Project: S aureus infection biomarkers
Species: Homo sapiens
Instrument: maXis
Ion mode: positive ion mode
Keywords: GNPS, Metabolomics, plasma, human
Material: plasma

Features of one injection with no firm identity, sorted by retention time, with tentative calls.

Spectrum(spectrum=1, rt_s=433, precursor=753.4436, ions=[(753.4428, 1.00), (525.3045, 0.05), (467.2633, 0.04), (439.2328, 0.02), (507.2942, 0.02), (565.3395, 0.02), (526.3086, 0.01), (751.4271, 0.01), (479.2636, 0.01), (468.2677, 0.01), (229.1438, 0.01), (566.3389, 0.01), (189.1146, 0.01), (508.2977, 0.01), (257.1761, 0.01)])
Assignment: Candidate ion formulas, none certain: C40H65O13+ 0.18. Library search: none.

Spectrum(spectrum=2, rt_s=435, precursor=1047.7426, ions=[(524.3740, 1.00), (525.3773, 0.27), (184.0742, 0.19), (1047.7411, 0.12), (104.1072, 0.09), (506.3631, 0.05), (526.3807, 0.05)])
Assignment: The ion is C52H109N2O14P2+. Some main peaks are unassigned, so the spectrum may be mixed.

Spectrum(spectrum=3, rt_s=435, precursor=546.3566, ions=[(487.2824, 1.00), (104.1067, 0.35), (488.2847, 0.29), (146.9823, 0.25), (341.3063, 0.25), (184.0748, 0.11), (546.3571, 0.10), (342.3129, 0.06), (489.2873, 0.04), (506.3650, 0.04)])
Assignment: Precursor loses C3H9N to 487.2824. Assigned ions: 487.2824 C23H45NaO7P+, 184.0748 C12H10NO+, 104.1067 C5H14NO+. Tentatively the lipid LPC 18:0 (C26H54NO7P, [M+Na]+).

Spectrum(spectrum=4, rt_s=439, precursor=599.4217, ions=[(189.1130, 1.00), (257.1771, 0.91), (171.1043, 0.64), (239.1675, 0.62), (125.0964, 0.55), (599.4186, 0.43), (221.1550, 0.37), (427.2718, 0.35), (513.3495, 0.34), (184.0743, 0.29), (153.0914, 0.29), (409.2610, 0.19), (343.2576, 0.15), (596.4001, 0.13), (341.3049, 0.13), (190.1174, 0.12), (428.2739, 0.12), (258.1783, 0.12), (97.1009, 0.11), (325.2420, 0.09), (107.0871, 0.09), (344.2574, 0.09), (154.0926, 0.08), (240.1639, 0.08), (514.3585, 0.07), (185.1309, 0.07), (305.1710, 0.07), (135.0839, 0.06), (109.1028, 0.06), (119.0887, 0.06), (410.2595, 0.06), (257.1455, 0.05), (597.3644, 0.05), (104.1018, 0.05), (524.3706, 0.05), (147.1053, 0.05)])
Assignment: Ion formula probably C33H59O9+. This ion alone may not settle the call.

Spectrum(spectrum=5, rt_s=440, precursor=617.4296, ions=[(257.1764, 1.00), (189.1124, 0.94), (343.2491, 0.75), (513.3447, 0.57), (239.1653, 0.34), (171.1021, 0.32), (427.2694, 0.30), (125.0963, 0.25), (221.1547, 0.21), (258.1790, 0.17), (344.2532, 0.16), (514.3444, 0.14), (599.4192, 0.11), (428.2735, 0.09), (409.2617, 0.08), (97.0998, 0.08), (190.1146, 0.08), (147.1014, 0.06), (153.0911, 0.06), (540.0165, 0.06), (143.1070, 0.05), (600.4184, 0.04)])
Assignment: Precursor loses H2O to 599.4192. Ion C33H61O10+, likely [M+H]+ of C33H60O10; structure open.
Structure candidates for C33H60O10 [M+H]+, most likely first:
- CC(C)(CO)COC(=O)CCCCCCCC(=O)OCC(C)(C)COC(=O)CCCCCCCC(=O)OCC(C)(C)CO (in silico): 10%
- something else: 90%

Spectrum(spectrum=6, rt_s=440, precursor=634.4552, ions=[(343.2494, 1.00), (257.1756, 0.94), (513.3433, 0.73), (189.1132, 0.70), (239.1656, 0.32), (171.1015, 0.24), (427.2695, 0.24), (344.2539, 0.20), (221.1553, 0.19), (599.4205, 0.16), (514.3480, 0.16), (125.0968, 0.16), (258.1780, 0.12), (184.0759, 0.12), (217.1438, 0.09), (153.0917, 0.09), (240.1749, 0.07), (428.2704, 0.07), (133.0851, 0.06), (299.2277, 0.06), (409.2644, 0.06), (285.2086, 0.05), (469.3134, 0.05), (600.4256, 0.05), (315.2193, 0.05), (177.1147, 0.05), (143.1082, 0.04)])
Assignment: Precursor loses H2O + NH3 to 599.4205. Ion formula probably C33H64NO10+.

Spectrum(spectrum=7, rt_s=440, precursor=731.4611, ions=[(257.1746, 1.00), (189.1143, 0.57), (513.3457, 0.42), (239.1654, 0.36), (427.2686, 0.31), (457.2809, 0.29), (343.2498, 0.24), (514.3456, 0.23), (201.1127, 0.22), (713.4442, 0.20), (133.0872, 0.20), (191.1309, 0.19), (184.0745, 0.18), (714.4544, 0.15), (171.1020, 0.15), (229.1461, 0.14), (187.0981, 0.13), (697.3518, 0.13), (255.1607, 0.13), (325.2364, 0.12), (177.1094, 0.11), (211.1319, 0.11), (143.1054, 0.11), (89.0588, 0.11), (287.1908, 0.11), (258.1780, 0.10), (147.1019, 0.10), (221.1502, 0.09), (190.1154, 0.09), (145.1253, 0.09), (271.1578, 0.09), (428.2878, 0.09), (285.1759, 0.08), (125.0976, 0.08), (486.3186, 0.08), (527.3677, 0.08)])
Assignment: Precursor loses H2O to 713.4442. By mass alone: 89.0588 C4H9O2+. No formula scored well. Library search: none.

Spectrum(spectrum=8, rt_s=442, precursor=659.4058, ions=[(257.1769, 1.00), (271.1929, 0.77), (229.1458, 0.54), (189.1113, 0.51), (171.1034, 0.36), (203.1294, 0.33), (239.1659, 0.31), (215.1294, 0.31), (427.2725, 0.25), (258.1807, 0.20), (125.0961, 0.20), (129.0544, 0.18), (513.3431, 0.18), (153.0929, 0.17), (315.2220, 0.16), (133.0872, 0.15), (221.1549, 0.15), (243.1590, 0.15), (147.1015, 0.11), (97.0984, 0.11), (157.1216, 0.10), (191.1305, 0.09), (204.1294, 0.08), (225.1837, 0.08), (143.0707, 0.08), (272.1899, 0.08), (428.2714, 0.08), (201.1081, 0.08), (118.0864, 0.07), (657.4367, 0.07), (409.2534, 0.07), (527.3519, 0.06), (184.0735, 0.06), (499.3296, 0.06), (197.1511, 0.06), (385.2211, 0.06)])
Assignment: Precursor loses C6H10O4 to 513.3431. By mass alone: 118.0864 C5H12NO2+. No formula scored well. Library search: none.

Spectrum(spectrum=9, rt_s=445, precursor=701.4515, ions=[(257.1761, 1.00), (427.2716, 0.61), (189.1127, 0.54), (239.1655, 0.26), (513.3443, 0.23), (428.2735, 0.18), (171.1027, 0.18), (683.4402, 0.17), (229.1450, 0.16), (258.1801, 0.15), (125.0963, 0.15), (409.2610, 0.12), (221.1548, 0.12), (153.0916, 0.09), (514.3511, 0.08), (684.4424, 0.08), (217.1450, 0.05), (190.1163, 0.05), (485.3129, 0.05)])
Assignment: Precursor loses H2O to 683.4402. Candidate ion formulas, none certain: C37H65O12+ 0.46; C43H61N2O6+ 0.09. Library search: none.

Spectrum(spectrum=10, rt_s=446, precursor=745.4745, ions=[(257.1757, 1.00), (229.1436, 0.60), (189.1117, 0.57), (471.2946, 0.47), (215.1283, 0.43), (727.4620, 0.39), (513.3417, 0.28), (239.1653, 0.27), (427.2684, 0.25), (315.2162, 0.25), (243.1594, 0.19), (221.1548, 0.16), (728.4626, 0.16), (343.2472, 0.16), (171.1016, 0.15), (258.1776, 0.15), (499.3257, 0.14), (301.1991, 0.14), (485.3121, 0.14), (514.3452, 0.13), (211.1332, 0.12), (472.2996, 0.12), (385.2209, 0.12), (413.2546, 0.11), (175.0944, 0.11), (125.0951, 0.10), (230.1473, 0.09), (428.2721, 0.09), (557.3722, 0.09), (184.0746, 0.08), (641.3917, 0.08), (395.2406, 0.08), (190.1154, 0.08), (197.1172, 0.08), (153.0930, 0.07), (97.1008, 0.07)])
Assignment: Precursor loses H2O to 727.4620. By mass alone: 97.1008 C7H13+. Candidate ion formulas, none certain: C39H69O13+ 0.63; C46H65O8+ 0.23; C40H65N4O9+ 0.13. Top candidate: [M+H]+ of C39H68O13. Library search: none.

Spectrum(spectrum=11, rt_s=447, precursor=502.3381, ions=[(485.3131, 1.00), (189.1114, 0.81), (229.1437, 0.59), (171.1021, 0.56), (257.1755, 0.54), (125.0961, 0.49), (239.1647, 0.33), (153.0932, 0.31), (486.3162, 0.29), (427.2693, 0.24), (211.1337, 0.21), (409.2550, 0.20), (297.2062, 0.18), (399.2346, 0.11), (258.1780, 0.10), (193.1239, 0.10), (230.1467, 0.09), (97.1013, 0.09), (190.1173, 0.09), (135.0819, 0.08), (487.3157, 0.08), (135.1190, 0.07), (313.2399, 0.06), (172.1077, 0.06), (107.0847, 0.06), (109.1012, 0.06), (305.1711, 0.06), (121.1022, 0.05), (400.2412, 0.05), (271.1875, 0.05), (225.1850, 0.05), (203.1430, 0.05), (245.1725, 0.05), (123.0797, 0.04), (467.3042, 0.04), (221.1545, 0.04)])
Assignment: Precursor loses NH3 to 485.3131. By mass alone: 121.1022 C9H13+, 109.1012 C8H13+, 97.1013 C7H13+. No formula scored well. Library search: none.

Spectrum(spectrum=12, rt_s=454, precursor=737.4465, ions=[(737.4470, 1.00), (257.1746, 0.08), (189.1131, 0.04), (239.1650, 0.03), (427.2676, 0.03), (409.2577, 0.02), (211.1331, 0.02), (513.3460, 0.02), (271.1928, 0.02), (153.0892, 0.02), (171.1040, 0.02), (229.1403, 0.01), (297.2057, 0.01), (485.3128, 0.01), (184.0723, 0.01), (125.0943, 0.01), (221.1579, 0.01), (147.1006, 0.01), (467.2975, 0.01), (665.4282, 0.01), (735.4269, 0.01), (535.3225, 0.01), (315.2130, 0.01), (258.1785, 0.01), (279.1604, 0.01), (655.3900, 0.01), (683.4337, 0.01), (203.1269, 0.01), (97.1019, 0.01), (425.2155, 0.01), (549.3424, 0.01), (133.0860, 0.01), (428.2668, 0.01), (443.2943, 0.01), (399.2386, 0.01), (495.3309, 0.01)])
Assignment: By mass alone: 97.1019 C7H13+. No formula scored well. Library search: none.

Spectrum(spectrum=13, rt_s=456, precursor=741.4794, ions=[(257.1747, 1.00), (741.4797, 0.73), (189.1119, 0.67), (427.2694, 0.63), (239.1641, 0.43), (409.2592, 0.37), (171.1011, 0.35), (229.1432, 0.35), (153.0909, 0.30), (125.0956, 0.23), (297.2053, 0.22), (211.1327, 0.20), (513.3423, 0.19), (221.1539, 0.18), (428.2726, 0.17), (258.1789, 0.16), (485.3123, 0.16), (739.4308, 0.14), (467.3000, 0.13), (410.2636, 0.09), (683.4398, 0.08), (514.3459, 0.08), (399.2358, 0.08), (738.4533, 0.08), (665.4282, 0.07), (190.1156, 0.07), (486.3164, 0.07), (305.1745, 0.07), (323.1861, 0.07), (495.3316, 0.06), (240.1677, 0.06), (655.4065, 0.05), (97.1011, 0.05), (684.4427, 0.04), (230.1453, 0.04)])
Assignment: Candidate ion formulas, none certain: C40H69O12+ 0.17. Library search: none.

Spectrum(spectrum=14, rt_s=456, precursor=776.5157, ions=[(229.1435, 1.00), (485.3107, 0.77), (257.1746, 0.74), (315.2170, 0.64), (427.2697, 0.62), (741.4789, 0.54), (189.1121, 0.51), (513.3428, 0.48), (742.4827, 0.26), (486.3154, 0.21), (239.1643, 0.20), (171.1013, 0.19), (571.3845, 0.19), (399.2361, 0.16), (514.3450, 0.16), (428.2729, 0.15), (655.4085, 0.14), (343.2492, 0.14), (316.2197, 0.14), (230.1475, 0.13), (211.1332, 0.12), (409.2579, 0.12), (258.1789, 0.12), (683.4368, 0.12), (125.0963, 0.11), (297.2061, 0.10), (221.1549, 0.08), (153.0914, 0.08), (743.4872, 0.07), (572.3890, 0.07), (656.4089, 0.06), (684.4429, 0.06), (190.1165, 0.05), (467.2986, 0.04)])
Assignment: Precursor loses H2O + NH3 to 741.4789. Fragments: 485.3107 C26H45O8+, 229.1435 C12H21O4+. Ion C40H74NO13+, likely [M+NH4]+ of C40H70O13; structure open.

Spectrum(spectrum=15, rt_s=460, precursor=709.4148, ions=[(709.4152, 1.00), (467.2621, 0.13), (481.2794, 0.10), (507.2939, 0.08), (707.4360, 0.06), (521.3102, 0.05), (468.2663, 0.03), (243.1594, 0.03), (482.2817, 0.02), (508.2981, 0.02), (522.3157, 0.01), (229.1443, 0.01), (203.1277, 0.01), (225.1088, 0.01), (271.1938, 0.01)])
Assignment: Candidate ion formulas, none certain: C38H61O12+ 0.13. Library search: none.

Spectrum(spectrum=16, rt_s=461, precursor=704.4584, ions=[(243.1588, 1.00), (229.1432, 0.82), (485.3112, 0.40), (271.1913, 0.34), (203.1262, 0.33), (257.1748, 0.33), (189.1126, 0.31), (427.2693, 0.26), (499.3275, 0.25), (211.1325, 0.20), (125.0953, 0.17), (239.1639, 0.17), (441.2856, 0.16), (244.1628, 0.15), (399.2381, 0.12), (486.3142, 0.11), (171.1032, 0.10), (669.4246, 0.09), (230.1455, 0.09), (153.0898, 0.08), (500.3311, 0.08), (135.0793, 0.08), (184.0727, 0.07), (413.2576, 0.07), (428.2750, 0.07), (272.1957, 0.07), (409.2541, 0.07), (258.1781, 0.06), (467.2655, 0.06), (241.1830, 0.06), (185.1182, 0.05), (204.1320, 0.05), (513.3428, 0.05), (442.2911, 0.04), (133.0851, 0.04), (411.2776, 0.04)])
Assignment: Candidate ion formulas, none certain: C36H66NO12+ 0.34. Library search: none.
